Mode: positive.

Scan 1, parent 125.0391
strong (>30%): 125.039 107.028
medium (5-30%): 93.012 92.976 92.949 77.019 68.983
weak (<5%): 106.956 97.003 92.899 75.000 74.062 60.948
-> Likely aluminium adduct ion: AlC2H10O4+. (p = 0.79). RT = 9.0 min

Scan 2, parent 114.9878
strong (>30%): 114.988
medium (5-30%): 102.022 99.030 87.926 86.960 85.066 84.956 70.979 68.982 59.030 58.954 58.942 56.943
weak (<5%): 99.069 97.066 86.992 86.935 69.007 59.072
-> Reads as inorganic or metal-containing ion. This scan alone may not settle the call. (p = 0.78). RT = 9.0 min

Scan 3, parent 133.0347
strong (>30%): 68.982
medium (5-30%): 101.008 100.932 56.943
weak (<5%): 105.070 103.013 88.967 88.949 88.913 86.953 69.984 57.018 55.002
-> Likely magnesium adduct ion: MgC3H9O4+. (p = 0.74). RT = 9.0 min

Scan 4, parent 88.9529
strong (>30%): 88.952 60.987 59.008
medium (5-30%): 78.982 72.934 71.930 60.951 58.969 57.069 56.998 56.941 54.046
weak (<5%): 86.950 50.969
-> Reads as inorganic or metal-containing ion. (p = 0.80). RT = 9.1 min

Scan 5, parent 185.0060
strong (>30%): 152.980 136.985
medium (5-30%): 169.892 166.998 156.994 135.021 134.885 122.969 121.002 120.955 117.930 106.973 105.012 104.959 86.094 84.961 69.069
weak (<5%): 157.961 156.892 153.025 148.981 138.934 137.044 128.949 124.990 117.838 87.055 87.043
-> Reads as inorganic or metal-containing ion. (p = 0.80). RT = 9.1 min

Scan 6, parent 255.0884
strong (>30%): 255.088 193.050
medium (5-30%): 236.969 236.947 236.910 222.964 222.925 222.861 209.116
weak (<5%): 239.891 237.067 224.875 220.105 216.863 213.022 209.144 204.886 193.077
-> Tentative composition C12H15O6+. This scan alone may not settle the call. RT = 9.1 min

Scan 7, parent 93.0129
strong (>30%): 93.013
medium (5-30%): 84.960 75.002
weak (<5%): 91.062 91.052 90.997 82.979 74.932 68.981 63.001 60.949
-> Precursor loses H2O to 75.002, CH2O to 63.001. Formula: undetermined. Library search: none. RT = 9.2 min

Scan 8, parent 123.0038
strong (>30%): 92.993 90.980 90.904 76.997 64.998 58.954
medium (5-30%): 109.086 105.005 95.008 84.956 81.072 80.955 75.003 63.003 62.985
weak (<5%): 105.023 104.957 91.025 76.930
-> Reads as inorganic or metal-containing ion. This scan alone may not settle the call. (p = 0.78). RT = 9.2 min

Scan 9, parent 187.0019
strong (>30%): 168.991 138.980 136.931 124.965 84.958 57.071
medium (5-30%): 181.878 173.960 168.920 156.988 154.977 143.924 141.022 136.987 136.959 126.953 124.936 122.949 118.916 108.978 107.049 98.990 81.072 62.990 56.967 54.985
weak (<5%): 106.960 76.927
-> Tentative composition C4H12O2PS2+. Much of the strong signal is not assigned to this ion. RT = 9.2 min

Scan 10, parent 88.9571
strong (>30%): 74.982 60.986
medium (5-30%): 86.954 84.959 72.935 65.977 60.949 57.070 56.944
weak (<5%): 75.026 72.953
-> Reads as inorganic or metal-containing ion. (p = 0.80). RT = 9.2 min

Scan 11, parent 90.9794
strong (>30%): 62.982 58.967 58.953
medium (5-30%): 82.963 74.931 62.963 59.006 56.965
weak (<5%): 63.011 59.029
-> Reads as inorganic or metal-containing ion. (p = 0.80). RT = 9.2 min

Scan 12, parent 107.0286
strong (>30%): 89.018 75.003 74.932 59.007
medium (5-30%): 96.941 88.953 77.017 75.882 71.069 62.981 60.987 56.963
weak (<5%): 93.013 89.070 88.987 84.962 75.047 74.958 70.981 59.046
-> Precursor loses H2O to 89.018, CH2O to 77.017, CH4O to 75.003, C2H6O to 60.987. Formula: undetermined. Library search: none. RT = 9.2 min

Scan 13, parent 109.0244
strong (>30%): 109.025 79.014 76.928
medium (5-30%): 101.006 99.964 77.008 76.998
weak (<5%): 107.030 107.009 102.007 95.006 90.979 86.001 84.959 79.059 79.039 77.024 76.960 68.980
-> Precursor loses CH2O to 79.014, CH4O to 76.998. Formula: undetermined. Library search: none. RT = 9.3 min

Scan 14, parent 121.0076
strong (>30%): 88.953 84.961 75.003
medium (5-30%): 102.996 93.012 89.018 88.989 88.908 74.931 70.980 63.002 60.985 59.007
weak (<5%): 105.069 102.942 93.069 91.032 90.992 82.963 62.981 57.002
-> Reads as inorganic or metal-containing ion. This scan alone may not settle the call. (p = 0.78). RT = 9.3 min

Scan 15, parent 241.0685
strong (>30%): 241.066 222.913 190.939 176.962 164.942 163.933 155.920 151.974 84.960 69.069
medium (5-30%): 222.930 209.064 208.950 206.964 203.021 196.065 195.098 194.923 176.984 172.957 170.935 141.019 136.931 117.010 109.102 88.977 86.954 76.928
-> Formula: undetermined. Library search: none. RT = 9.3 min

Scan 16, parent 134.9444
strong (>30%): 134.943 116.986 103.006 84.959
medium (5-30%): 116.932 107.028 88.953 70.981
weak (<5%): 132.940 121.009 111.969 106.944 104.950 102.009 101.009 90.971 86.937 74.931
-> Reads as inorganic or metal-containing ion. (p = 0.80). RT = 9.4 min

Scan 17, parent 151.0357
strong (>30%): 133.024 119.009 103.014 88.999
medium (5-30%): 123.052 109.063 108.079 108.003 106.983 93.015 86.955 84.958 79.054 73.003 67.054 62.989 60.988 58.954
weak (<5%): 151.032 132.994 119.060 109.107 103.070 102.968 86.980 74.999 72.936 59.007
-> Precursor loses H2O to 133.024, CH4O to 119.009. Formula: undetermined. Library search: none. RT = 9.4 min

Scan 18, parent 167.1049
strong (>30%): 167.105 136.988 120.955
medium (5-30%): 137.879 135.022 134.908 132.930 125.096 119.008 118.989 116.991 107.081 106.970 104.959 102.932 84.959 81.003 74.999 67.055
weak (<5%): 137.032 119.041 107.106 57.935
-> Ion formula C8H16NaO2+; adduct and structure open. Another ion of the same compound would help confirm this. Much of the strong signal is not assigned to this ion. RT = 9.4 min

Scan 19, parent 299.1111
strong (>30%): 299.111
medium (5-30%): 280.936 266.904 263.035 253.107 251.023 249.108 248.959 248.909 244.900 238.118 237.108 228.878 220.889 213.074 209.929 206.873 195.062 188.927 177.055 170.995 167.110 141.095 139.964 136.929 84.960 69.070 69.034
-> Tentative composition C12H20NaO7+. The call may need more than this one scan. RT = 9.4 min

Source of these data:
Source: Mus musculus
MS platform: 6545 Q-TOF LC/MS
Treatment: no ARDS, untreated
Health: healthy
Latitude and longitude as deposited: 40.00 N, 83.02 W
Material: bronchoalveolar lavage fluid
Extract: chloroform-methanol-water (1:3:1)
Dataset: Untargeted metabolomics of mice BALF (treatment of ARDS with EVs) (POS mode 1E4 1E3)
